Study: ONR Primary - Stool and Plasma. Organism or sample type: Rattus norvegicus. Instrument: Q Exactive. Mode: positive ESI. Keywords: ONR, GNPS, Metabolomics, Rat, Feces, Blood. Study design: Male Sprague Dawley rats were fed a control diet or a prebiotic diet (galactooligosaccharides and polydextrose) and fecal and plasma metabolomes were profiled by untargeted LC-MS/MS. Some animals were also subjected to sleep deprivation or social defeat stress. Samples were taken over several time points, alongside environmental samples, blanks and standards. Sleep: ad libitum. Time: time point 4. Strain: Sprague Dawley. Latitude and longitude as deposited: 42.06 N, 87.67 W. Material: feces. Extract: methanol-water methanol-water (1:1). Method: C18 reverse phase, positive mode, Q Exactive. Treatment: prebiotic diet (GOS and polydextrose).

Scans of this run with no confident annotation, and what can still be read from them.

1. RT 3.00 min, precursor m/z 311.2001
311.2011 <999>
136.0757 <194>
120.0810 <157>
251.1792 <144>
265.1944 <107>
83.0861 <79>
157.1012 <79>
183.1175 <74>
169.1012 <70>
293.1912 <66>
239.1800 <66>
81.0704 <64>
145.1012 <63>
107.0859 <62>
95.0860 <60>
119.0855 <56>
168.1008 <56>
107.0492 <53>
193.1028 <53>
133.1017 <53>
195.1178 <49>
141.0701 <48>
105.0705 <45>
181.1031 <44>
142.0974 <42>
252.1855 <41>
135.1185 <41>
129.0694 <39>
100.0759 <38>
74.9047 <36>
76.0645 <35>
Losses from the precursor: H2O to 293.1912, CH2O2 to 265.1944, C2H4O2 to 251.1792. Fragments with one fitting formula: 169.1012 C13H13+, 157.1012 C12H13+, 145.1012 C11H13+, 141.0701 C11H9+, 133.1017 C10H13+, 129.0694 C10H9+, 120.0810 C8H10N+, 119.0855 C9H11+, 107.0859 C8H11+, 107.0492 C7H7O+, 105.0705 C8H9+, 100.0759 C5H10NO+, 95.0860 C7H11+, 83.0861 C6H11+, 81.0704 C6H9+. No formula scored well. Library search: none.

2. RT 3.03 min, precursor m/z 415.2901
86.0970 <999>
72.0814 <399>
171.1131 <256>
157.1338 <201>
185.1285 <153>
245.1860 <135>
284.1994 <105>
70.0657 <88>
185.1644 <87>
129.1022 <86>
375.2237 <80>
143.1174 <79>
Tentatively CC(C)CC(NC(=O)C(CC(C)C)NC(=O)C(NC(=O)C(C)N)C(C)C)C(=O)O or a related isomer (C20H38N4O5, [M+H]+).
Peak formulas, by exact mass: m/z 245.1860 C12H25N2O3+ | m/z 185.1644 C10H21N2O+ | m/z 185.1285 C9H17N2O2+ | m/z 171.1131 C8H15N2O2+ | m/z 157.1338 C8H17N2O+ | m/z 143.1174 C7H15N2O+ | m/z 129.1022 C6H13N2O+ | m/z 86.0970 C5H12N+ | m/z 72.0814 C4H10N+ | m/z 70.0657 C4H8N+

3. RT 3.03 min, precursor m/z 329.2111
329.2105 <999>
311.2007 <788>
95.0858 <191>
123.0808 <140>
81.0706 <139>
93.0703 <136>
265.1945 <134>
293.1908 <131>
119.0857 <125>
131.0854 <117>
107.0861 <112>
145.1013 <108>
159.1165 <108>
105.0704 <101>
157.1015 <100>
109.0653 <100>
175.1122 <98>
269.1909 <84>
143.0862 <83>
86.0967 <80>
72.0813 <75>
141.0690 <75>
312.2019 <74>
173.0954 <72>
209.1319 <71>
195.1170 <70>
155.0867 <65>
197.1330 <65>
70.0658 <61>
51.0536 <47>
Losses from the precursor: H2O to 311.2007, 2 H2O to 293.1908, C2H4O2 to 269.1909, CH2O2 + H2O to 265.1945. Fragments with one fitting formula: 159.1165 C12H15+, 157.1015 C12H13+, 145.1013 C11H13+, 143.0862 C11H11+, 131.0854 C10H11+, 123.0808 C8H11O+, 119.0857 C9H11+, 109.0653 C7H9O+, 107.0861 C8H11+, 105.0704 C8H9+, 95.0858 C7H11+, 93.0703 C7H9+, 86.0967 C5H12N+, 81.0706 C6H9+, 72.0813 C4H10N+, 70.0658 C4H8N+. No formula scored well. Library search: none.
